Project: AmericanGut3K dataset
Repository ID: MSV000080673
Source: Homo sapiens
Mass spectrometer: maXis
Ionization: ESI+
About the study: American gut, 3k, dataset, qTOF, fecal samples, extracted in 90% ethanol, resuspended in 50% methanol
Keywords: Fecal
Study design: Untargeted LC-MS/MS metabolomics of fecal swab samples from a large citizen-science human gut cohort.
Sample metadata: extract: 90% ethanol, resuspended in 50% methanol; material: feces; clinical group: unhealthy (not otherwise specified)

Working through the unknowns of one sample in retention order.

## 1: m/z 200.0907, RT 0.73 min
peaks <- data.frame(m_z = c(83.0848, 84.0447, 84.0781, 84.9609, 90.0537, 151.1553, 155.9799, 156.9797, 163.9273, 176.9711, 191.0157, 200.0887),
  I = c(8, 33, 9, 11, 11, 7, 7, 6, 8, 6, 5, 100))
Low-mass fragments fit 90.0537 C3H8NO2+, 84.0447 C4H6NO+, 83.0848 C6H11+. Often a marker: 84.0447 (glutamate or glutamine fragment); isomers are possible. No formula scored well. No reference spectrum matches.

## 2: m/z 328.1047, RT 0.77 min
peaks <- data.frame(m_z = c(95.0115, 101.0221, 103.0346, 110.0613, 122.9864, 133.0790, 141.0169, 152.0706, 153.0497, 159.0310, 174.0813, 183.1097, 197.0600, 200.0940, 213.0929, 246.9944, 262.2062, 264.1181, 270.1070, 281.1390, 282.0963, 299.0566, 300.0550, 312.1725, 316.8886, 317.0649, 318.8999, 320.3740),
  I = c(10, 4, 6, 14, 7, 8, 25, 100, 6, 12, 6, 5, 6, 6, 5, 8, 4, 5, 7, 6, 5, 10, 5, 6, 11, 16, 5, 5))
Low-mass fragments fit 152.0706 C8H10NO2+. No formula scored well. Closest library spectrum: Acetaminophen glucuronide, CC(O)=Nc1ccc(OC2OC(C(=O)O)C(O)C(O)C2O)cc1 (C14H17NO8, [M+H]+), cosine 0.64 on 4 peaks; too weak to name it.

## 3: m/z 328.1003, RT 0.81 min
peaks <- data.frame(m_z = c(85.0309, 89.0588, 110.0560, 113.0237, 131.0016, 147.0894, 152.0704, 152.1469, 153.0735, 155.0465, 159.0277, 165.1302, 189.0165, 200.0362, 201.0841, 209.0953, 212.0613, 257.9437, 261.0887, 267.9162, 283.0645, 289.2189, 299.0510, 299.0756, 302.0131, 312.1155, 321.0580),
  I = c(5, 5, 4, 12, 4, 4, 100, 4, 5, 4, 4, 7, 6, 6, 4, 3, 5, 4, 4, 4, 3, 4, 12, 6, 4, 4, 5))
Low-mass fragments fit 113.0237 C5H5O3+. No formula scored well. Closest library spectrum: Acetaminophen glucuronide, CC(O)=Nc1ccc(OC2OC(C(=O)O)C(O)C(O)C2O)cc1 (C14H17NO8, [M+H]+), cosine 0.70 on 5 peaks; too weak to name it.

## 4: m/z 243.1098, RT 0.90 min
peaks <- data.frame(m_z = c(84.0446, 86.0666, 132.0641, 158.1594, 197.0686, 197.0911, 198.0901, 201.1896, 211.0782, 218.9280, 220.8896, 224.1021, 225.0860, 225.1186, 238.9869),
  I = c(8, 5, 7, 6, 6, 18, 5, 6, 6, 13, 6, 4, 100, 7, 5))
Best ion formula, uncertain: C12H16N2NaO2+. This ion alone may not settle the call. Much of the strong signal is not assigned to this ion.

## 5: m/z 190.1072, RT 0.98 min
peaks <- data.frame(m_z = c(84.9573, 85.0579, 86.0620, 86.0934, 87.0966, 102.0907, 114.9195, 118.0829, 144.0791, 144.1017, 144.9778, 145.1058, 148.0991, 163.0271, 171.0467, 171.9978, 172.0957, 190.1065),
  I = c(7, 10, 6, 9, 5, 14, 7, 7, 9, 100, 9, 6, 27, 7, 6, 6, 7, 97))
Ion formula C8H16NO4+; adduct and structure open. This scan alone may not settle the call.
Peak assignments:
- 102.0907 C5H12NO+ (loss of C3H4O3)
- 144.1017 C7H14NO2+ (loss of CH2O2)
- 172.0957 C8H14NO3+ (loss of H2O)
- 190.1065 C8H16NO4+ precursor

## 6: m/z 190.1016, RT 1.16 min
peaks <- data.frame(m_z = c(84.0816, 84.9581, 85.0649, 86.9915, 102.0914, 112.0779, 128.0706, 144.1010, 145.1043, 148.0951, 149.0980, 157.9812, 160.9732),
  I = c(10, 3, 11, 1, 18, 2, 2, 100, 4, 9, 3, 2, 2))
Low-mass fragments fit 102.0914 C5H12NO+, 85.0649 C5H9O+, 84.0816 C5H10N+. No formula scored well. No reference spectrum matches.

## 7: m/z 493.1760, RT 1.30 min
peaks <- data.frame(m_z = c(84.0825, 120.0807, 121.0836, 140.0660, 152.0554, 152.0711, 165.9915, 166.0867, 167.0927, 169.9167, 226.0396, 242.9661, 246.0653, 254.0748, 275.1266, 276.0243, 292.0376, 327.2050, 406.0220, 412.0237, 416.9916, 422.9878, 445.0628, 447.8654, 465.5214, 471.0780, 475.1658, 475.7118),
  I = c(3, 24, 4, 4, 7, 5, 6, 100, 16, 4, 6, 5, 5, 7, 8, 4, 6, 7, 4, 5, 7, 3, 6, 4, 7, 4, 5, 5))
Low-mass fragments fit 166.0867 C9H12NO2+, 152.0711 C8H10NO2+, 120.0807 C8H10N+. Often a marker: 120.0807 (phenylalanine immonium); isomers are possible. No formula scored well. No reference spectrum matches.

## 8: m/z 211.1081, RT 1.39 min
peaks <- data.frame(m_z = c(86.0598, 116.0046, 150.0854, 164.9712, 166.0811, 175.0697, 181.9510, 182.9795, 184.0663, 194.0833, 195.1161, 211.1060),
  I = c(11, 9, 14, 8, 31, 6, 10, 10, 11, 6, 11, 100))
Best ion formula, uncertain: C10H15N2O3+. This scan alone may not settle the call.

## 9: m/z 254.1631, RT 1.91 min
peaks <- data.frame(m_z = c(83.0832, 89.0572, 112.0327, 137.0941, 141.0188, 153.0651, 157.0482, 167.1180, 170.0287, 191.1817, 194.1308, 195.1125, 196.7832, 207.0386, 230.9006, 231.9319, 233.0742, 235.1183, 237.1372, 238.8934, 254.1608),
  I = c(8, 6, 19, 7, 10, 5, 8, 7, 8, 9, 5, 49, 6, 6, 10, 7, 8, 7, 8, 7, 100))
Losses from the precursor: NH3 to 237.1372. Low-mass fragments fit 167.1180 C9H15N2O+. No formula scored well. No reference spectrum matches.

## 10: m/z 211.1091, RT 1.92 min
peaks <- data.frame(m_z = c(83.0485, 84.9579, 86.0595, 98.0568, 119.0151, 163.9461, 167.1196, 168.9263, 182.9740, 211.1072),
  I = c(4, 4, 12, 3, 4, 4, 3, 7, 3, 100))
Best ion formula, uncertain: C10H15N2O3+. This scan alone may not settle the call.

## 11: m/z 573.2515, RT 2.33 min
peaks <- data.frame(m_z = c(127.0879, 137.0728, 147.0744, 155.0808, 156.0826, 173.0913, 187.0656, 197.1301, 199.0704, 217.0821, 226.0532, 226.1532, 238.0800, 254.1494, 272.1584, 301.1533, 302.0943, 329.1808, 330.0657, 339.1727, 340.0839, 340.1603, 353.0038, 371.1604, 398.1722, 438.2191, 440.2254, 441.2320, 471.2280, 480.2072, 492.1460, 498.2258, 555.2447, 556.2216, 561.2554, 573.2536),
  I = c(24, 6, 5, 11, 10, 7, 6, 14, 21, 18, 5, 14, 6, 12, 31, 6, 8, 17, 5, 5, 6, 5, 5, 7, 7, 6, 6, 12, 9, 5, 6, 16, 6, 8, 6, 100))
Losses from the precursor: NH3 to 556.2216. Low-mass fragments fit 173.0913 C7H13N2O3+. No formula scored well. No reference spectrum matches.

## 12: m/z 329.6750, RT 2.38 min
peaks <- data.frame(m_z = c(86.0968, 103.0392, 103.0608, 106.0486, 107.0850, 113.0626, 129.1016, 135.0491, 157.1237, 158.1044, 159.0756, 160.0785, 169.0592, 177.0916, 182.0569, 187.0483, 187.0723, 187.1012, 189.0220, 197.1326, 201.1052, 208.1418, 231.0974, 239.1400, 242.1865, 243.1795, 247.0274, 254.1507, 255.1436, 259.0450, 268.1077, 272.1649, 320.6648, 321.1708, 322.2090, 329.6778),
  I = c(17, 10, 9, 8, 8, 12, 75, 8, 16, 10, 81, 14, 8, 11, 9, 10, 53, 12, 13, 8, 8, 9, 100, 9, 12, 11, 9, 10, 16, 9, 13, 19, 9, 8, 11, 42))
Low-mass fragments fit 107.0850 C8H11+, 103.0392 C4H7O3+, 86.0968 C5H12N+. Often a marker: 86.0968 (leucine or isoleucine immonium); isomers are possible. No formula scored well. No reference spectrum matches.

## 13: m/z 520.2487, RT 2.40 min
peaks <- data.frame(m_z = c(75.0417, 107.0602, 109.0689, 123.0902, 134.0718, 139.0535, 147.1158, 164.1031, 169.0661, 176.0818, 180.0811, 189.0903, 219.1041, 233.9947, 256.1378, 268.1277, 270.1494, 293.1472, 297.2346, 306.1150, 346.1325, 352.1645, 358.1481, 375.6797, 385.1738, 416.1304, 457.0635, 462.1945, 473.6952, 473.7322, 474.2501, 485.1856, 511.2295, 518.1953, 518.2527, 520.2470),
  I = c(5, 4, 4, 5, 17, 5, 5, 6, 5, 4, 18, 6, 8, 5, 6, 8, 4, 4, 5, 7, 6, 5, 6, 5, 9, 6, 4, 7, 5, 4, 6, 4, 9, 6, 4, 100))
Low-mass fragments fit 147.1158 C11H15+, 107.0602 C6H7N2+. No formula scored well. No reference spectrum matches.

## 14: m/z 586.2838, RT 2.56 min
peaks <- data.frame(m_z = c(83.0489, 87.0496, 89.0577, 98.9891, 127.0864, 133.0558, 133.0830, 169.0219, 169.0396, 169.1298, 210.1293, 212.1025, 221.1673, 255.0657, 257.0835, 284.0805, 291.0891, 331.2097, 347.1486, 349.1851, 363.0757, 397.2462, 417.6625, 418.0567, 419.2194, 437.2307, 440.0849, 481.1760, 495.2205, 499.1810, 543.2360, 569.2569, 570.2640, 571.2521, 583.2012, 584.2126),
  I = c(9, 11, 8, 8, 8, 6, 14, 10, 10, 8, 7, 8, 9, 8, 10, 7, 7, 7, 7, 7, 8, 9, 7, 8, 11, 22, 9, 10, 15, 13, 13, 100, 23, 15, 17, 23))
Losses from the precursor: NH3 to 569.2569, C3H9NO2 to 495.2205. No formula scored well. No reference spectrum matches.

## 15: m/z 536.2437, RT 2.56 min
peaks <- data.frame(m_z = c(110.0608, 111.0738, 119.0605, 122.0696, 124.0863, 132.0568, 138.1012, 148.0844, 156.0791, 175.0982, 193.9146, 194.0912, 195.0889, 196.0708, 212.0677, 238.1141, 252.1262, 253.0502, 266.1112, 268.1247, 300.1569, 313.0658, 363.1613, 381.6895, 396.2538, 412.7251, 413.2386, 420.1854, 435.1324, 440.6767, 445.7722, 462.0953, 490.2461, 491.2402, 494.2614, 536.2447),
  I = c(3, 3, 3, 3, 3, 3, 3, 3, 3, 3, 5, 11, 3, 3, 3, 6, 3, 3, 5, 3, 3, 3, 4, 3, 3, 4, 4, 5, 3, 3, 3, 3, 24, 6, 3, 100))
Low-mass fragments fit 124.0863 C6H10N3+, 110.0608 C6H8NO+. No formula scored well. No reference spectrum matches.

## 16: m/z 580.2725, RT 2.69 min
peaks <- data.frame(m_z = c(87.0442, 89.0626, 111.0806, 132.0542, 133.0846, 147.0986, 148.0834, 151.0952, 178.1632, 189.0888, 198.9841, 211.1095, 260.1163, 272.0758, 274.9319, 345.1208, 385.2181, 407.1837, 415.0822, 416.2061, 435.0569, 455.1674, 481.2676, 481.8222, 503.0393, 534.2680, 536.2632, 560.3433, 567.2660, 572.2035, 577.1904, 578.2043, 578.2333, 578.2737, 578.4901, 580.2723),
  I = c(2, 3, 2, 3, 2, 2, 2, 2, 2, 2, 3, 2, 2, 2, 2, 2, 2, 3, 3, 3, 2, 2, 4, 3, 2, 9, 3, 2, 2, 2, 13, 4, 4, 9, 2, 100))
Losses from the precursor: CH2O2 to 534.2680. Low-mass fragments fit 111.0806 C7H11O+, 87.0442 C4H7O2+. No formula scored well. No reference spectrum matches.
